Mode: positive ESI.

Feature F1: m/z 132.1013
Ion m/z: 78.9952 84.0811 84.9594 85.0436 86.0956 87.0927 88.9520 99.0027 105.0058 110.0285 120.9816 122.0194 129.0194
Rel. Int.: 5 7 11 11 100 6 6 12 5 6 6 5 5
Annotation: Neutral losses: CH2O2 to 86.0956. Ion C6H14NO2+, likely [M+H]+ of C6H13NO2; structure open. Class: Carboxylic acids and derivatives. This scan alone may not settle the call. Estimated probability 0.89. Retention time: 36 s.
Chance of each structure for C6H13NO2 [M+H]+: Leucine, CC(C)CC(N)C(=O)O 47%; not listed 53%

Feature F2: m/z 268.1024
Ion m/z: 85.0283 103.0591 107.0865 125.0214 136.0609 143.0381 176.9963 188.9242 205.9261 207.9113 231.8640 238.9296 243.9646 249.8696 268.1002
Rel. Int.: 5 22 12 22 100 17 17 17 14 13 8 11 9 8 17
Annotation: Tentatively Adenosine, Nc1ncnc2c1ncn2C1OC(CO)C(O)C1O or a related isomer (C10H13N5O4, [M+H]+). Class: Purine nucleosides. This scan alone may not settle the call. Estimated probability 0.55. Retention time: 44 s.
Chance of each structure for C10H13N5O4 [M+H]+: Adenosine, Nc1ncnc2c1ncn2C1OC(CO)C(O)C1O 24%; not listed 76%

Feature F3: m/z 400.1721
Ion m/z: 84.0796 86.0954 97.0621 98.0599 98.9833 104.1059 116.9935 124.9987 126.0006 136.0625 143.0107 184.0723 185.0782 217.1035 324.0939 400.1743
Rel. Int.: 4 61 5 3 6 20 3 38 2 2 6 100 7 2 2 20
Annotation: Tentatively the lipid LPC 7:1;O2 (C15H30NO9P, [M+H]+). Estimated probability 0.66. Retention time: 134 s.

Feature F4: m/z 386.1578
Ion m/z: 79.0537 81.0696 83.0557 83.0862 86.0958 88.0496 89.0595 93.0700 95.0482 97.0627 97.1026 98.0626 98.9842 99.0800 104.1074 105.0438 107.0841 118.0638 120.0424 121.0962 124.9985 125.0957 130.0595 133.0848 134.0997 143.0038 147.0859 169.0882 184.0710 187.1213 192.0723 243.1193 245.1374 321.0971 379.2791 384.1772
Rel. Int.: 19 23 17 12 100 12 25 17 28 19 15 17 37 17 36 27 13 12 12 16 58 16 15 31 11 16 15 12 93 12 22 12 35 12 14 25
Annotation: Neutral losses: C2H8NO4P to 245.1374. By mass alone: 104.1074 C5H14NO+, 93.0700 C7H9+, 89.0595 C4H9O2+, 86.0958 C5H12N+, 81.0696 C6H9+. Retention time: 140 s.

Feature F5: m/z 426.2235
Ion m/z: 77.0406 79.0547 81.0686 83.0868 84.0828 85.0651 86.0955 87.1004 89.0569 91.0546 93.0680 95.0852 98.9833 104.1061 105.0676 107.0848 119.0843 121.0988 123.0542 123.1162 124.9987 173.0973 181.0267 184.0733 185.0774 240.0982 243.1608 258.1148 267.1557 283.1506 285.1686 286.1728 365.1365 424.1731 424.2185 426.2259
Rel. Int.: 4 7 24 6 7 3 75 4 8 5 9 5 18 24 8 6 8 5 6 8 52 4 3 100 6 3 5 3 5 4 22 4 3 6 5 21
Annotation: Ion formula probably C18H37NO8P+. Class: Glycerophospholipids. Estimated probability 0.58. Retention time: 141 s.
Chance of each structure for C18H36NO8P [M+H]+: PC(5:0/5:0), CCCCC(=O)OCC(COP(=O)([O-])OCC[N+](C)(C)C)OC(=O)CCCC 38%; CCCCCC(=O)OCC(COP(=O)([O-])OCC[N+](C)(C)C)OC(=O)CCC 3%; not listed 59%

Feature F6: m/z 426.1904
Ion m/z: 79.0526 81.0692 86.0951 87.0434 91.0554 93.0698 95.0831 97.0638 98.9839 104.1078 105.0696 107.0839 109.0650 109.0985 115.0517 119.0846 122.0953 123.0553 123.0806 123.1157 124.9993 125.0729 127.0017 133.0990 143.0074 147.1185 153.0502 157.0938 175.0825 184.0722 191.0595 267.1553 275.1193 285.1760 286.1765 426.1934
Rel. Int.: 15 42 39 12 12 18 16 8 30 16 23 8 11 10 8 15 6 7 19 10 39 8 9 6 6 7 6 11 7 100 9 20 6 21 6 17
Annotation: By mass alone: 105.0696 C8H9+, 93.0698 C7H9+, 87.0434 C4H7O2+, 86.0951 C5H12N+. Retention time: 143 s.

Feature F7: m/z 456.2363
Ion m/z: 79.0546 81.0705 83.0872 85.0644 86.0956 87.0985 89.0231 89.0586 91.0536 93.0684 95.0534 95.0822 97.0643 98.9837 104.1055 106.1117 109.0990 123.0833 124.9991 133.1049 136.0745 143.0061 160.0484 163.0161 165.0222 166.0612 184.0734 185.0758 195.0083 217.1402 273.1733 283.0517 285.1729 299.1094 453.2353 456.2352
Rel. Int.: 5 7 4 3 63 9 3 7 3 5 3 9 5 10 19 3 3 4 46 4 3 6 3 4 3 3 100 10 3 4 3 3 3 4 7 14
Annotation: Ion formula probably C19H39NO9P+. Class: Glycerophospholipids. Estimated probability 0.59. Retention time: 143 s.

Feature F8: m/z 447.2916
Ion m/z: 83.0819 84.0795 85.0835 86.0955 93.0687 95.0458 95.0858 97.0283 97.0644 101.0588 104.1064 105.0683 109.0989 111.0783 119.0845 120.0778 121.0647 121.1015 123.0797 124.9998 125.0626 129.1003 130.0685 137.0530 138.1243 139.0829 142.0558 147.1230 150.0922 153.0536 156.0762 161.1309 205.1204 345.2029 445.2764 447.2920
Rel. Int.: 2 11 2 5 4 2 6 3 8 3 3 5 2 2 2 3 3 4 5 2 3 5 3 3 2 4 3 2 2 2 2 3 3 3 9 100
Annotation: By mass alone: 121.1015 C9H13+, 104.1064 C5H14NO+, 95.0858 C7H11+, 86.0955 C5H12N+, 84.0795 C5H10N+. Retention time: 152 s.

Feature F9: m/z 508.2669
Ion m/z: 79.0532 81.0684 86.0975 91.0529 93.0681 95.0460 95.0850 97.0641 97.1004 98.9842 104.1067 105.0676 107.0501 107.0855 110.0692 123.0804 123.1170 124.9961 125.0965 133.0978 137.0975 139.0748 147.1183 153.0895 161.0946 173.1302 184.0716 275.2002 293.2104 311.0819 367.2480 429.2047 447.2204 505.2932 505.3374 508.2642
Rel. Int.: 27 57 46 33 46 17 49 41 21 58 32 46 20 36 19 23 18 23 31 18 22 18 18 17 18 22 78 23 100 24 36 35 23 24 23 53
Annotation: Neutral losses: C2H8NO4P to 367.2480. By mass alone: 125.0965 C8H13O+, 107.0855 C8H11+, 104.1067 C5H14NO+, 97.1004 C7H13+, 95.0850 C7H11+. Retention time: 153 s.

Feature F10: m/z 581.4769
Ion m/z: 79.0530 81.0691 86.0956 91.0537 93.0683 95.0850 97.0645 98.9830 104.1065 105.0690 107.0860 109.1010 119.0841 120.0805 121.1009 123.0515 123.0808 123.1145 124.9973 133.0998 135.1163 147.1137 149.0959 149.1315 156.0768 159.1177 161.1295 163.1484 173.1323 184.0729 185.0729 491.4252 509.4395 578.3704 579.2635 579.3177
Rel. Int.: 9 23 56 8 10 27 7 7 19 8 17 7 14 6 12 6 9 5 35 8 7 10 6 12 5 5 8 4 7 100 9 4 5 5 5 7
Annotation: By mass alone: 121.1009 C9H13+, 107.0860 C8H11+, 104.1065 C5H14NO+, 95.0850 C7H11+, 86.0956 C5H12N+. Retention time: 158 s.

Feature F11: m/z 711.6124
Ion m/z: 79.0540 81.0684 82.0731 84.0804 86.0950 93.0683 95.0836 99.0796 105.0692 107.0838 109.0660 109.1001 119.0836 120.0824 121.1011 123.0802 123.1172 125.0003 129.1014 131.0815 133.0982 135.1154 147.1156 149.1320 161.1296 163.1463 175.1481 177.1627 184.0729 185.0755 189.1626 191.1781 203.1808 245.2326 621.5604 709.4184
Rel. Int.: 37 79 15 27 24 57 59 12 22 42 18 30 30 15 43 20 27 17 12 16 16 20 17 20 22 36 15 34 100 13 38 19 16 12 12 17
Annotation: By mass alone: 123.1172 C9H15+, 121.1011 C9H13+, 86.0950 C5H12N+, 84.0804 C5H10N+, 79.0540 C6H7+. Retention time: 161 s.

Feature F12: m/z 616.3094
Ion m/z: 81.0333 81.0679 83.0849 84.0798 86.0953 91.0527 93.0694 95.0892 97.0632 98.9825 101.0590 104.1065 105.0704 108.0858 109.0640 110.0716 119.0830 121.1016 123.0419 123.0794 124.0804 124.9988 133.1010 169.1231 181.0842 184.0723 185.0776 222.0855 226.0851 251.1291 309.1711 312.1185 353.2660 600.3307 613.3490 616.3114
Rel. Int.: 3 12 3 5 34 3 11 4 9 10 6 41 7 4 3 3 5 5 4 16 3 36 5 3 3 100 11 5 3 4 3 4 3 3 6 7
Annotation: By mass alone: 133.1010 C10H13+, 121.1016 C9H13+, 104.1065 C5H14NO+, 93.0694 C7H9+, 86.0953 C5H12N+. Ranked ion formulas (unconfirmed): C31H47NNaO10+, score 0.10. Retention time: 162 s.

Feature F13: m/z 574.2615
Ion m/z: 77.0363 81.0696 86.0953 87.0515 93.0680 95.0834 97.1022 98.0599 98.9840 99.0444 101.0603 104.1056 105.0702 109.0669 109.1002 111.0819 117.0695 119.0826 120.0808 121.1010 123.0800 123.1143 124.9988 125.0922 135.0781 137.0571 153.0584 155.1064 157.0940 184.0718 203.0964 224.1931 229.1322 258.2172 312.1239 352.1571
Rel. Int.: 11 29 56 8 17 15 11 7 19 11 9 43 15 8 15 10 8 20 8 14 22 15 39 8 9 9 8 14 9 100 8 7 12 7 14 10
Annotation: By mass alone: 121.1010 C9H13+, 104.1056 C5H14NO+, 101.0603 C5H9O2+, 86.0953 C5H12N+, 81.0696 C6H9+. Retention time: 162 s.

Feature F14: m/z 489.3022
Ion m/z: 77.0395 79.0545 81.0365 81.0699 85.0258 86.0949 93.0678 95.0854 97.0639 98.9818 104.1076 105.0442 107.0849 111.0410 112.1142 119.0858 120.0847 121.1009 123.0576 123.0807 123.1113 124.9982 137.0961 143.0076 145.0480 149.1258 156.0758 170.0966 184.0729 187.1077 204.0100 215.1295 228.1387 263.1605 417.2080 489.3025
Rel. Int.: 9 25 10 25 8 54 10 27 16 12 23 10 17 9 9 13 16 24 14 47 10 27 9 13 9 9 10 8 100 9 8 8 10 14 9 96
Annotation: By mass alone: 123.0807 C8H11O+, 95.0854 C7H11+, 86.0949 C5H12N+, 81.0699 C6H9+, 79.0545 C6H7+. Retention time: 163 s.

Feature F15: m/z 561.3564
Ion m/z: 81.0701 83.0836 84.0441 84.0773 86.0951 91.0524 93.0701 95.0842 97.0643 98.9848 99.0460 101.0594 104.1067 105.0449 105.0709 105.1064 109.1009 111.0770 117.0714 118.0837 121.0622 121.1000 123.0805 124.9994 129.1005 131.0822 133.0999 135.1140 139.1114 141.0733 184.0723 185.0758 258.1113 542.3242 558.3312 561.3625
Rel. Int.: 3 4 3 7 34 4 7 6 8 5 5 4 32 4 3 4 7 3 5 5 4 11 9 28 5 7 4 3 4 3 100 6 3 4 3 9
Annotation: By mass alone: 109.1009 C8H13+, 104.1067 C5H14NO+, 93.0701 C7H9+, 86.0951 C5H12N+. Retention time: 163 s.

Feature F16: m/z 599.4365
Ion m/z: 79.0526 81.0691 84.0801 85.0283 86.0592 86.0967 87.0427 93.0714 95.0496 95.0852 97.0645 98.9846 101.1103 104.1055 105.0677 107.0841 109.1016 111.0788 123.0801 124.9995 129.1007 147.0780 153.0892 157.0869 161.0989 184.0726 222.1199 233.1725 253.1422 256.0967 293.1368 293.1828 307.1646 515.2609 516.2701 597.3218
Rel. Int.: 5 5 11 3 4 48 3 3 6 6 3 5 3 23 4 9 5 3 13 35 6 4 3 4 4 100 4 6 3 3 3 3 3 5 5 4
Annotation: By mass alone: 104.1055 C5H14NO+, 95.0852 C7H11+, 95.0496 C6H7O+, 86.0967 C5H12N+, 84.0801 C5H10N+. Retention time: 164 s.

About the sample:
The study covers: Mus musculus, Trypanosoma cruzi
MS platform: maXis
Study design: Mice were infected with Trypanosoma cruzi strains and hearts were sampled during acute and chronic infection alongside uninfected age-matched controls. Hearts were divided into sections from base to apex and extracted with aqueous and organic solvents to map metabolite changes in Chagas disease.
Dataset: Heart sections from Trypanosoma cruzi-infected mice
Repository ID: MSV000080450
